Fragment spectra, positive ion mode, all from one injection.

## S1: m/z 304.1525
STRONG: 248.010	210.086	196.076	192.077	186.056 [C11H8NO2+]	183.099 [C10H15O3+]	183.066 [C9H11O4+]	170.092	169.088	160.074 [C10H10NO+]	153.071 [C12H9+]	145.057	144.079 [C10H10N+]	142.076	141.067	140.056	139.051	132.080 [C9H10N+]	130.064 [C9H8N+]	129.069 [C10H9+]	128.068	128.045	127.054 [C10H7+]	119.085 [C9H11+]	117.059	116.047	115.058	105.065	103.055 [C8H7+]	94.066 [C6H8N+]	91.054 [C7H7+]	82.067	79.054 [C6H7+]	77.037 [C6H5+]	65.038 [C5H5+]	55.053 [C4H7+].
Interpretation: Tentative composition C17H22NO4+. Estimated probability 0.58. Retention 1.7 min.

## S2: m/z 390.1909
STRONG: 387.919	249.117	216.952	183.104	182.094 [C13H12N+]	168.079 [C12H10N+]	155.068	154.061 [C6H8N3O2+]	145.071 [C4H9N4O2+]	143.068	136.053	130.063	129.065 [C5H9N2O2+]	128.061	128.045 [C4H6N3O2+]	124.075 [C7H10NO+]	122.072	120.053	118.036	115.053 [C9H7+]	110.071 [C5H8N3+]	109.063	108.055 [C5H6N3+]	107.049 [C7H7O+]	106.040 [C5H4N3+]	97.039 [C4H5N2O+]	95.052	94.064 [C6H8N+]	94.030 [C5H4NO+]	85.040 [C3H5N2O+]	82.053	81.044 [C4H5N2+ (*Cc1c[nH]cn1)]	79.040	69.044 [C3H5N2+]	59.023	58.026.
Interpretation: Likely Roquefortine C, C=CC(C)(C)C12Cc3c(O)nc(Cc4c[nH]cn4)c(=O)n3C1Nc1ccccc12 (C22H23N5O2, [M+H]+). Estimated probability 0.76. Retention 1.7 min.
Possible structures for C22H23N5O2 [M+H]+ (probability): Roquefortine C, C=CC(C)(C)C12Cc3c(O)nc(Cc4c[nH]cn4)c(=O)n3C1Nc1ccccc12 (76%); something else (24%)

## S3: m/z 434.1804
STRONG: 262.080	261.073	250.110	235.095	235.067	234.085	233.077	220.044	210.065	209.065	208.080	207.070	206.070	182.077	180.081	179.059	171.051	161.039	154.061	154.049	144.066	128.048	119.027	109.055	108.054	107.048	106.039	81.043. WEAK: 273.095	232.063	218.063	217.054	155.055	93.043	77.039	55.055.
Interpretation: By mass alone: 77.039 C6H5+, 55.055 C4H7+. No confident formula. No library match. Retention 1.6 min.

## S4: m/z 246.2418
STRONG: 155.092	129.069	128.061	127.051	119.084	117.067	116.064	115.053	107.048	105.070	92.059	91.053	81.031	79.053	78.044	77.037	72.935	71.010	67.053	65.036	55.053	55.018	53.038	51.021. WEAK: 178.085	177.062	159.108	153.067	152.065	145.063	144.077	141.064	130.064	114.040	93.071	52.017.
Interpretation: Tentative composition C14H32NO2+. This scan alone may not settle the call. Retention 1.7 min.

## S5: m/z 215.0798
STRONG: 131.070	115.051 [C4H7N2O2+]	104.052	91.053 [C7H7+]	91.037	78.033 [C5H4N+]	77.038 [C6H5+]	75.022	53.037	53.002 [C3HO+]	51.022 [C4H3+]. WEAK: 163.047	155.067	152.059	145.059	139.054 [C11H7+ (loss of CH4N2O2)]	129.060	129.044 [C8H5N2+ (loss of C4H6O2)]	116.051	103.031	102.031	98.012	89.037	74.014	66.020	65.035	63.023 [C5H3+]	58.995	50.013.
Interpretation: Tentative composition C12H11N2O2+. Estimated probability 0.51. Retention 1.8 min.

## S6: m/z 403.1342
STRONG: 277.250	234.058	204.798	169.061 [C10H10NaO+]	165.048	163.992	162.067	161.050	158.069	154.063	147.041 [C7H8NaO2+]	137.060 [C8H9O2+]	135.076	134.065	132.052	129.067	121.061 [C6H10NaO+]	119.045 [C6H8NaO+]	116.062	110.949	110.023	109.063	107.085 [C8H11+]	105.067	95.050 [C6H7O+]	94.041	91.053	89.037	79.050	77.037	71.047 [C4H7O+]	69.034 [C4H5O+]	67.055 [C5H7+]	65.040 [C5H5+]	57.033 [C3H5O+]	55.019 [C3H3O+].
Interpretation: Tentative composition C19H24NaO8+. This scan alone may not settle the call. Estimated probability 0.79. Retention 1.7 min.

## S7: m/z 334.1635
STRONG: 162.087	160.106	160.074 [C10H10NO+]	157.061	148.077 [C9H10NO+]	147.078	146.094 [C10H12N+]	144.078	136.071	134.064	131.072	130.065 [C9H8N+]	129.068	119.046	117.056 [C5H9O3+]	115.051	109.066	108.077	107.065	103.054 [C8H7+]	94.069	91.053 [C7H7+]	78.043	77.036	71.048 [C4H7O+]	59.049 [C3H7O+]	58.072. WEAK: 161.052	147.062	128.055	123.043 [C7H7O2+]	120.080 [C8H10N+]	117.073	106.064 [C7H8N+]	90.043	66.045.
Interpretation: Tentative composition C18H24NO5+. Estimated probability 0.60. Retention 1.8 min.

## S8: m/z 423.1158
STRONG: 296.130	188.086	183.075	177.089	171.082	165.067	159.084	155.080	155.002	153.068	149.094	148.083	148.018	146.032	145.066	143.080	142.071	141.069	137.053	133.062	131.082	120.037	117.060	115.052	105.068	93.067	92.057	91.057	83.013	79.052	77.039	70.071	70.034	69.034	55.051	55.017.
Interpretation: By mass alone: 83.013 C4H3O2+, 77.039 C6H5+, 55.017 C3H3O+. No confident formula. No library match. Retention 1.8 min.

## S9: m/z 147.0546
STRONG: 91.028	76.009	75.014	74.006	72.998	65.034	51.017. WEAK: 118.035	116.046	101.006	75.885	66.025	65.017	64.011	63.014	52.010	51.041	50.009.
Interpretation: Composition C8H7N2O+; not identified further. This scan alone may not settle the call. Some main peaks are unassigned, so the spectrum may be mixed. Retention 1.5 min.

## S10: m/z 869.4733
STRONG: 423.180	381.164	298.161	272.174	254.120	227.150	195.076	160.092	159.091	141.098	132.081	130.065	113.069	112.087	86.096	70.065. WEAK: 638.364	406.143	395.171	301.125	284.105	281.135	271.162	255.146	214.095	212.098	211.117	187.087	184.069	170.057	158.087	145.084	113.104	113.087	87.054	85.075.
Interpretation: By mass alone: 130.065 C9H8N+, 87.054 C3H7N2O+, 86.096 C5H12N+, 85.075 C4H9N2+, 70.065 C4H8N+. Possible markers: 130.065 (indole methylene), 86.096 (leucine or isoleucine immonium). No confident formula. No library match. Retention 1.8 min.

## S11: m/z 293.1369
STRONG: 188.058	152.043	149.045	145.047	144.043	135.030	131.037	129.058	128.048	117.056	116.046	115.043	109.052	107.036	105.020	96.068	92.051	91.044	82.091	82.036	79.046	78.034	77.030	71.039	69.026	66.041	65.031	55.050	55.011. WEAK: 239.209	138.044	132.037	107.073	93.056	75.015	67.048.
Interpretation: Tentative composition C16H21O5+. This scan alone may not settle the call. Some main peaks are unassigned, so the spectrum may be mixed. Retention 1.6 min.

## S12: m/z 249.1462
STRONG: 196.958	193.072	165.067	128.057	116.058	115.052	108.057	107.051	105.067	103.058	92.058	91.054 [C7H7+]	90.044	80.056	79.053 [C6H7+]	78.047	77.038 [C6H5+]	69.071 [C5H9+]	67.054 [C5H7+]	65.038 [C5H5+]	55.055 [C4H7+]	55.018 [C3H3O+]	53.975	52.030	51.023 [C4H3+]. WEAK: 145.063 [C10H9O+]	126.041	117.070 [C9H9+]	94.038	93.065	89.039 [C7H5+]	66.098	66.048	55.931	53.036	51.937.
Interpretation: Tentative composition C15H21O3+. Estimated probability 0.84. Retention 1.7 min.
Possible structures for C15H20O3 [M+H]+ (probability): methyl 2-dodec-11-en-2,4-diynoxyacetate, C=CCCCCCC#CC#CCOCC(=O)OC (18%); dodec-11-en-2,4-diynyl 2-methoxyacetate, C=CCCCCCC#CC#CCOC(=O)COC (8%); something else (74%)

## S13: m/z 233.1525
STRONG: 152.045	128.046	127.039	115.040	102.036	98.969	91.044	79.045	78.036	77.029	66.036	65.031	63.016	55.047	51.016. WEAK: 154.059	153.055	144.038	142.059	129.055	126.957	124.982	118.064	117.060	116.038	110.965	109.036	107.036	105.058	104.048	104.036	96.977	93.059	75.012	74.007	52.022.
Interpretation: Tentative composition C15H21O2+. This scan alone may not settle the call. Some main peaks are unassigned, so the spectrum may be mixed. Retention 1.9 min.

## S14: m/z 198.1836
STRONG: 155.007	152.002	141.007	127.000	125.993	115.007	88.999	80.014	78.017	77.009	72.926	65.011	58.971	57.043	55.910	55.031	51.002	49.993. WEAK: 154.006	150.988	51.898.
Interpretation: No confident formula. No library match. Retention 1.8 min.

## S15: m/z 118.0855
STRONG: 74.017	62.014	58.066 [C3H8N+ (loss of C2H4O2)]	55.932	51.022 [C4H3+ (loss of CH9NO2)]	51.009	50.016. WEAK: 90.899	77.036	75.025	63.023.
Interpretation: Tentative composition C5H12NO2+. Estimated probability 0.67. Retention 1.5 min.

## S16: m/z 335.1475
STRONG: 163.059 [C6H11O5+]	158.063	157.071	157.061	153.063	152.059	143.083	141.068	131.049 [C9H7O+]	129.069 [C10H9+]	128.061	123.042 [C7H7O2+]	119.043	117.070 [C9H9+]	116.061	115.054 [C9H7+]	109.066 [C7H9O+]	108.048	107.048 [C7H7O+]	105.067	103.055 [C8H7+]	98.031	96.057	91.052 [C7H7+]	89.037 [C7H5+]	85.024	77.037 [C6H5+]	69.033 [C4H5O+]	67.053 [C5H7+]	65.037 [C5H5+]	59.050 [C3H7O+]	56.025	55.053 [C4H7+]	53.036. WEAK: 118.037	79.052.
Interpretation: Tentative composition C18H23O6+. Estimated probability 0.81. Retention 1.7 min.

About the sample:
Sample origin: Antarctic bacteria
Mass spectrometer: Agilent QTOF
This injection: medium: ES
Dataset: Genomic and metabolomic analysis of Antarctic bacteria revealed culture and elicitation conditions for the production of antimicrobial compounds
